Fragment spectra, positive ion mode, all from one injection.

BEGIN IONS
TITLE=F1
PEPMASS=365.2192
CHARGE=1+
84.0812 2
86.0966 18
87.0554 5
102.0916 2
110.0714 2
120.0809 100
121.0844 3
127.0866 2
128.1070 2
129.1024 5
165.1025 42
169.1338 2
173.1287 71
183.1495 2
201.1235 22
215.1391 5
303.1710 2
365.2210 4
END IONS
Assigned ions: 215.1391 C10H19N2O3+, 201.1235 C9H17N2O3+, 173.1287 C8H17N2O2+, 165.1025 C9H13N2O+, 120.0809 C8H10N+, 86.0966 C5H12N+. Best ion formula, uncertain: C18H29N4O4+. RT = 2.2 min

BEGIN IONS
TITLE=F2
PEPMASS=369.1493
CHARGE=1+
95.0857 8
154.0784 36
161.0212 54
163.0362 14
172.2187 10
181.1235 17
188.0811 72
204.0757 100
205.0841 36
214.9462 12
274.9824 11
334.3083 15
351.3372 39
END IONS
Low-mass fragments fit 95.0857 C7H11+. RT = 4.0 min

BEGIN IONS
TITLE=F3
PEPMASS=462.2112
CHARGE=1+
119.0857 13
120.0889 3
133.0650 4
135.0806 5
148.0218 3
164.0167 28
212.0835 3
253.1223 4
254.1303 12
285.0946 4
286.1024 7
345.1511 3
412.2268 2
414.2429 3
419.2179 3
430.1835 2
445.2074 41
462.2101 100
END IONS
Low-mass fragments fit 135.0806 C9H11O+, 119.0857 C9H11+. RT = 4.7 min

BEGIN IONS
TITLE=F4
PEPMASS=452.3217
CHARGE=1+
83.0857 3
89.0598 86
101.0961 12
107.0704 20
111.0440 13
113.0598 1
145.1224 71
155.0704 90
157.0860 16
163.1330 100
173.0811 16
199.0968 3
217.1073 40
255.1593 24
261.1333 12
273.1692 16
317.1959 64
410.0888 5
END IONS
[M+NH4]+ of C22H42O8, probably Bis[2-(2-butoxyethoxy)ethyl] hexandioate, CCCCOCCOCCOC(=O)CCCCC(=O)OCCOCCOCCCC. RT = 5.2 min.
Ranked candidates for C22H42O8 [M+NH4]+: 0.70 Bis[2-(2-butoxyethoxy)ethyl] hexandioate, CCCCOCCOCCOC(=O)CCCCC(=O)OCCOCCOCCCC; 0.03 bis[2-(2-butoxyethoxy)ethyl] 2-propylpropanedioate, CCCCOCCOCCOC(=O)C(CCC)C(=O)OCCOCCOCCCC; 0.27 other

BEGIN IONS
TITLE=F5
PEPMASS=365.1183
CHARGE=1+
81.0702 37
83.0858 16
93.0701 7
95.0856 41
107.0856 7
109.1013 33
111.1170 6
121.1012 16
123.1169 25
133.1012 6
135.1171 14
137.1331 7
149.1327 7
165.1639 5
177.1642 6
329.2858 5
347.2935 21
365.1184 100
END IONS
Low-mass fragments fit 123.1169 C9H15+, 109.1013 C8H13+, 95.0856 C7H11+, 83.0858 C6H11+, 81.0702 C6H9+. Formula candidates: C13H21N2O10+ 0.40; C25H17O3+ 0.14. RT = 6.3 min

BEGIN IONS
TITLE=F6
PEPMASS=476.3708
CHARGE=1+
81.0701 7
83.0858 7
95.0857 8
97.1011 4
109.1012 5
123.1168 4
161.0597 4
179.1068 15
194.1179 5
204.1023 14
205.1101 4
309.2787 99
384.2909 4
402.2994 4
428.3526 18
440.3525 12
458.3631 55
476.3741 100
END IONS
Low-mass fragments fit 95.0857 C7H11+, 83.0858 C6H11+, 81.0701 C6H9+. Formula candidates: C27H51NNaO4+ 0.14. RT = 6.8 min

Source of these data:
Source: Homo sapiens
Acquired on: Q Exactive
Preparation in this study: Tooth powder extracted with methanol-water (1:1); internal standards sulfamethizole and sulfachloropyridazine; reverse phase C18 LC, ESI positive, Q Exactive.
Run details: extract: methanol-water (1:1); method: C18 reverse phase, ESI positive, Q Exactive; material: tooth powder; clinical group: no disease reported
Data set: phase2 1000 teeth
